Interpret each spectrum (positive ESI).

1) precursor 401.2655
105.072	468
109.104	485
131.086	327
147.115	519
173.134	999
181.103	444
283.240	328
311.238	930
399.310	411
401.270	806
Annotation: Tentative composition C23H38NaO4+. This ion alone may not settle the call. Retention 417 s.
Assigned peaks: 401.270 precursor; 311.238 C22H31O+ (CH7NaO3 lost); 173.134 C13H17+; 131.086 C10H11+

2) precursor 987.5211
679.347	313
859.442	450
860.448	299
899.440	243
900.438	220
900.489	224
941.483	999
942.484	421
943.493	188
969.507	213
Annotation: Mass differences fit H2O to 969.507, C2H6O to 941.483. Retention 419 s.

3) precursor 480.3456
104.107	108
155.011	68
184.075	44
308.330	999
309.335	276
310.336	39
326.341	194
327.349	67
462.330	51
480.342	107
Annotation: Likely formula C24H50NO6P ([M+H]+, ion C24H51NO6P+). Class: Glycerophospholipids. Retention 419 s.
Assigned peaks: 480.342 precursor; 326.341 C21H44NO+ (C3H7O5P lost); 308.330 C21H42N+ (C3H9O6P lost); 155.011 C3H8O5P+; 104.107 C5H14NO+
Structure candidates, most likely first: CCCCCCCCCCCCCCC=CC(C[N+](C)(C)C)OP(=O)(O)OCC(O)CO as [M+H]+: 0.05; CCCCCCCCC=CCCCCCCCCCNCCOP(=O)(O)OCC(O)CO as [M+H]+ (in silico): 0.05; none of these: 0.90

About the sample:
Source: Oculina patagonica
MS platform: maXis
Study design: Oculina patagonica corals and the pathogens Vibrio mediterranei and Vibrio coralliilyticus were studied alone and together, in petri-dish cultures and in coral experiments at 20 and 28 °C. Corals were uninfected, infected, or exposed to vibrios enclosed in dialysis membranes. The aim was to see how Vibrio competition changes coral metabolomes.
Sample metadata: material: coral tissue; setting: 20 °C; method: C18 reversed phase, ESI positive, maXis Q-TOF; treatment: coral with the two vibrios in separate membranes
Dataset: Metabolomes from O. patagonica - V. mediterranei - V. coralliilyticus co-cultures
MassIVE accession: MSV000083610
